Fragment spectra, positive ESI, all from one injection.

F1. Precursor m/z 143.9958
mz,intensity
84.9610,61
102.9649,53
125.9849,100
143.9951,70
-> Reads as inorganic or metal-containing ion. Confidence 0.80. Observed at 0.3 min.

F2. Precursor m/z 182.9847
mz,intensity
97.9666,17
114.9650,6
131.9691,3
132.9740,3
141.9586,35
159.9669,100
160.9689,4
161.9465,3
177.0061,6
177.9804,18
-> Reads as inorganic or metal-containing ion. Confidence 0.80. Observed at 0.8 min.

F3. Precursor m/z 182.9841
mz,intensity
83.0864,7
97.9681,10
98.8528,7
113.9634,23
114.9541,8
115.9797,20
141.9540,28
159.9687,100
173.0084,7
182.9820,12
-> Reads as inorganic or metal-containing ion. Confidence 0.80. Observed at 1.2 min.

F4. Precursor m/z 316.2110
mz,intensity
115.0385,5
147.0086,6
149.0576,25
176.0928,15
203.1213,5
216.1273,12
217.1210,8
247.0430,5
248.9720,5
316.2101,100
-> Best ion formula, uncertain: C16H30NO5+. Observed at 1.2 min.

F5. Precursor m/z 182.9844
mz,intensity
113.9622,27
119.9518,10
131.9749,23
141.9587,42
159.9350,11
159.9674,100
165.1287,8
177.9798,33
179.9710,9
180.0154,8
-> Reads as inorganic or metal-containing ion. Confidence 0.80. Observed at 1.6 min.

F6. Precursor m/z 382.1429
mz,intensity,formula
106.0583,10,
107.0695,8,C4H11O3+
161.0478,8,
201.0663,19,C11H9N2O2+
206.0865,9,
223.1082,13,C11H15N2O3+
319.1075,9,C16H19N2O3S+
333.0865,18,C16H17N2O4S+
365.1133,22,C17H21N2O5S+
382.1437,100,C17H24N3O5S+ precursor
-> Ion C17H24N3O5S+, likely [M+H]+ of C17H23N3O5S; structure open. Class: Carboxylic acids and derivatives. A better scan would help confirm this. Confidence 0.77. Observed at 2.1 min.
Possible structures for C17H23N3O5S [M+H]+ (probability): COC(=O)C(NC(=O)C(N)c1ccccc1)C1NC(C(=O)O)C(C)(C)S1 (in silico) 6%; CC1(C)SC(CC(NC(=O)C(N)c2ccccc2)C(=O)O)NC1C(=O)O 4%; none of these 90%

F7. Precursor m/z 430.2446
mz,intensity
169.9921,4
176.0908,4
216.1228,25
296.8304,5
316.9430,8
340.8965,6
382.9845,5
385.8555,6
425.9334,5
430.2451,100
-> The ion is C21H36NO8+. A better scan would help confirm this. Observed at 2.5 min.

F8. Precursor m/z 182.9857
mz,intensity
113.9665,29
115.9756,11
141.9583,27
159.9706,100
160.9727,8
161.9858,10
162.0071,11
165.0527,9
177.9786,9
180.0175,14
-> Reads as inorganic or metal-containing ion. Confidence 0.80. Observed at 2.6 min.

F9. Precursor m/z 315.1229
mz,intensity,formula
149.0593,100,C9H9O2+
150.0582,17,
228.9041,10,
232.9277,14,
280.9109,9,
294.0436,11,
294.9716,9,
296.8108,9,
309.0786,12,
313.2403,10,
-> Likely Diethylene glycol dibenzoate, O=C(OCCOCCOC(=O)c1ccccc1)c1ccccc1 (C18H18O5, [M+H]+). A better scan would help confirm this. Confidence 0.81. Observed at 6.4 min.
Possible structures for C18H18O5 [M+H]+ (probability): Diethylene glycol dibenzoate, O=C(OCCOCCOC(=O)c1ccccc1)c1ccccc1 81%; none of these 19%

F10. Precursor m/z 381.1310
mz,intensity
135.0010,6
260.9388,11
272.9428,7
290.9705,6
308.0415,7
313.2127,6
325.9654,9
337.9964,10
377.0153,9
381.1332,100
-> The ion is C20H22NaO6+. This ion alone may not settle the call. Observed at 6.5 min.

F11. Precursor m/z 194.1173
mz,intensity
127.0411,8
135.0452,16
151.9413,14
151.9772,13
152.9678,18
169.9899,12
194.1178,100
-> Best ion formula, uncertain: C11H16NO2+. A better scan would help confirm this. Observed at 7.6 min.

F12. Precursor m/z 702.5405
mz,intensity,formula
121.1071,17,
184.0728,90,
194.0830,16,
266.2858,17,C18H36N+
308.3058,15,
339.2907,100,
340.3017,17,C24H38N+
364.2549,24,
365.2606,21,
702.5384,70,C39H77NO7P+ precursor
-> Best ion formula, uncertain: C39H77NO7P+. Class: Glycerophospholipids. Confidence 0.86. Observed at 8.8 min.

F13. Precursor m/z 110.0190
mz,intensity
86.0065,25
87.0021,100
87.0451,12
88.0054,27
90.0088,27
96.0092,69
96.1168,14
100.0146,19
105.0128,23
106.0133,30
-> Probably not a sample metabolite as such: magnesium adduct ion, MgC2H7O2Na+. A better scan would help confirm this. Confidence 0.80. Observed at 8.8 min.

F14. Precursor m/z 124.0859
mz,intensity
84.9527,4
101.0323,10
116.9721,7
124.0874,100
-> The ion is C6H10N3+. A better scan would help confirm this. Observed at 8.8 min.

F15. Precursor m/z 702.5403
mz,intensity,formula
135.1169,13,C10H15+
184.0724,86,
308.3002,11,
339.2907,100,
340.2933,18,
364.2581,46,C18H39NO4P+
462.2997,18,C23H45NO6P+
561.5339,27,C34H74O3P+
605.5496,13,C39H73O4+
702.5449,73,C39H77NO7P+ precursor
-> Best ion formula, uncertain: C39H77NO7P+. Class: Glycerophospholipids. Confidence 0.83. Observed at 9.2 min.

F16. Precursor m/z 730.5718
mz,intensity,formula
184.0709,100,
339.2903,82,C21H39O3+
390.2729,16,C20H41NO4P+
392.2959,24,C27H38NO+
587.5610,15,
589.5580,37,C39H73O3+
590.5580,18,C35H77NO3P+
591.5649,29,
728.5505,24,
730.5696,69,C41H81NO7P+ precursor
-> Best ion formula, uncertain: C41H81NO7P+. Class: Glycerophospholipids. Confidence 0.78. Observed at 9.4 min.

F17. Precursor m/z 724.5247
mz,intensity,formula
89.0599,16,
184.0751,46,
339.2931,44,
361.2759,77,
362.2758,34,
364.2605,38,
484.2776,28,C25H43NO6P+
583.5185,31,C36H72O3P+
709.0764,17,
724.5270,100,C41H75NO7P+ precursor
-> Best ion formula, uncertain: C41H75NO7P+. Class: Glycerophospholipids. Confidence 0.58. Observed at 9.5 min.

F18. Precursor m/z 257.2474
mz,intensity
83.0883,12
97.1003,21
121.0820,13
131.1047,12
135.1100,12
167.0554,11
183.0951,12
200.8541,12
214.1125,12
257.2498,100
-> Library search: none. Formula: undetermined. Observed at 10.1 min.

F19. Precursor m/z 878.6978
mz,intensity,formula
86.0954,6,C5H12N+
184.0731,100,
185.0760,11,
263.1362,3,
278.9602,3,
294.0130,3,
605.5470,4,
783.5947,3,
876.6770,15,
878.6982,24,C52H97NO7P+ precursor
-> Ion C52H97NO7P+, likely [M+H]+ of C52H96NO7P; structure open. Confidence 0.81. Observed at 10.3 min.

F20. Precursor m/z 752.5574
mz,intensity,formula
184.0735,100,
361.2731,26,
387.2899,7,C25H39O3+
390.2762,7,
392.2928,6,
609.5195,7,
748.6226,8,
749.6249,16,
750.5414,27,
752.5526,10,C41H80NNaO7P+ precursor
-> Best ion formula, uncertain: C41H80NNaO7P+. This ion alone may not settle the call. Confidence 0.80. Observed at 10.7 min.

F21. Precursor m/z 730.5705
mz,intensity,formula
184.0719,47,
339.2910,100,
340.2923,29,
390.2760,31,
392.2943,27,
587.5392,33,C39H71O3+
591.5711,27,C39H75O3+
592.5720,23,
728.5578,51,
730.5764,43,C41H81NO7P+ precursor
-> Best ion formula, uncertain: C41H81NO7P+. Confidence 0.81. Observed at 10.7 min.

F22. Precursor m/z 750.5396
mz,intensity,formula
184.0727,100,
185.0743,6,
361.2734,13,C23H37O3+
390.2821,6,
605.5631,5,
606.5599,12,C42H72NO+
609.5325,6,C38H74O3P+
610.5356,4,
748.6221,28,
750.5408,15,C43H77NO7P+ precursor
-> The ion is C43H77NO7P+. Class: Glycerophospholipids. A better scan would help confirm this. Confidence 0.94. Observed at 10.8 min.

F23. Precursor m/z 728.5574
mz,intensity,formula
184.0728,75,
337.2757,66,
339.2878,70,C21H39O3+
361.2757,31,
392.2937,41,
585.5294,32,
587.5375,27,C39H71O3+
725.5312,37,
726.5397,29,
728.5599,100,C41H79NO7P+ precursor
-> Best ion formula, uncertain: C41H79NO7P+. Confidence 0.74. Observed at 11.2 min.

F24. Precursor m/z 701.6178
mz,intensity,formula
339.2877,48,C21H39O3+
364.2633,26,C25H34NO+
384.3266,91,C26H42NO+
385.3275,21,
401.3539,49,C26H45N2O+
665.5986,73,C44H77N2O2+
666.6013,36,
683.6086,48,C44H79N2O3+
684.6108,26,
701.6210,100,C44H81N2O4+ precursor
-> Ion C44H81N2O4+, likely [M+H]+ of C44H80N2O4; structure open. A better scan would help confirm this. Confidence 0.75. Observed at 11.3 min.
Possible structures for C44H80N2O4 [M+H]+ (probability): CCCCCCC(O)CCCCCCCCCCC(=O)NCc1cccc(CNC(=O)CCCCCCCCCCC(O)CCCCCC)c1 21%; 1-N,3-N-bis(12-hydroxyoctadecyl)benzene-1,3-dicarboxamide, CCCCCCC(O)CCCCCCCCCCCNC(=O)c1cccc(C(=O)NCCCCCCCCCCCC(O)CCCCCC)c1 5%; CCCCCCCCCCCCCCCC(O)CC(=O)NCc1cccc(CNC(=O)CC(O)CCCCCCCCCCCCCCC)c1 4%; CCCCCCCCCCCCCCCC(O)CC(=O)NCc1ccccc1CNC(=O)CC(O)CCCCCCCCCCCCCCC 3%; none of these 67%

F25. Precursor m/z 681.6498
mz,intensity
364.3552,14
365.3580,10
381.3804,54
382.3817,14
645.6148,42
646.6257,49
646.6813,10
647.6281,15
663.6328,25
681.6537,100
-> Best ion formula, uncertain: C42H85N2O4+. Observed at 11.3 min.

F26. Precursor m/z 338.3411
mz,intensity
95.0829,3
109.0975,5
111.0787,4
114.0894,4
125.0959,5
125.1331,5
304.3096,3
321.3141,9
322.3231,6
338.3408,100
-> Likely the lipid FA 22:1 amide (C22H43NO, [M+H]+). Observed at 11.4 min.

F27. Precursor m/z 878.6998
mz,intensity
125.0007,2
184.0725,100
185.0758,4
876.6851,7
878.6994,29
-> Ion C52H97NO7P+, likely [M+H]+ of C52H96NO7P; structure open. Confidence 0.87. Observed at 11.5 min.

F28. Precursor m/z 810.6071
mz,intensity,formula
184.0727,100,
185.0751,6,
207.9989,6,C5H7NO6P+
264.2662,3,
337.2730,4,C21H37O3+
339.2901,4,
361.2706,2,
472.3500,2,
627.5380,3,
808.6197,4,
-> Best ion formula, uncertain: C46H85NO8P+. Confidence 0.51. Observed at 12.0 min.

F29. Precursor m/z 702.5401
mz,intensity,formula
184.0737,42,
337.2744,58,C21H37O3+
339.2894,100,C21H39O3+
364.2556,28,
365.2585,22,
559.5161,32,
561.5331,32,C34H74O3P+
563.5435,54,C37H71O3+
700.5308,43,
702.5457,67,C39H77NO7P+ precursor
-> Best ion formula, uncertain: C39H77NO7P+. Confidence 0.74. Observed at 12.1 min.

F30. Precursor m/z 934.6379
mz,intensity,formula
163.1104,22,C11H15O+
219.1750,39,C15H23O+
415.1731,85,C23H27O7+
471.2384,82,C27H35O7+
472.2435,23,
527.3002,100,C31H43O7+
528.3008,27,
581.2350,23,C32H37O10+
749.4278,23,C44H61O10+
934.6411,92,C56H88NO10+ precursor
-> Likely CC(C)(C)c1cc(CCC(=O)OCC(CO)(COC(=O)CCc2cc(C(C)(C)C)c(O)c(C(C)(C)C)c2)COC(=O)CCc2cc(C(C)(C)C)c(O)c(C(C)(C)C)c2)cc(C(C)(C)C)c1O (C56H84O10, [M+NH4]+). A better scan would help confirm this. Confidence 0.70. Observed at 12.2 min.
Possible structures for C56H84O10 [M+NH4]+ (probability): CC(C)(C)c1cc(CCC(=O)OCC(CO)(COC(=O)CCc2cc(C(C)(C)C)c(O)c(C(C)(C)C)c2)COC(=O)CCc2cc(C(C)(C)C)c(O)c(C(C)(C)C)c2)cc(C(C)(C)C)c1O 70%; none of these 30%

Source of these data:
Organism or sample type: Homo sapiens
MS platform: maXis
Sample: blank injection
This injection: clinical group: cystic fibrosis; material: sputum; method: Bruker maXis Impact II, C18 reversed-phase LC-MS/MS; extract: ethyl acetate and methanol
Study: Longitudinal CF Sputum Samples
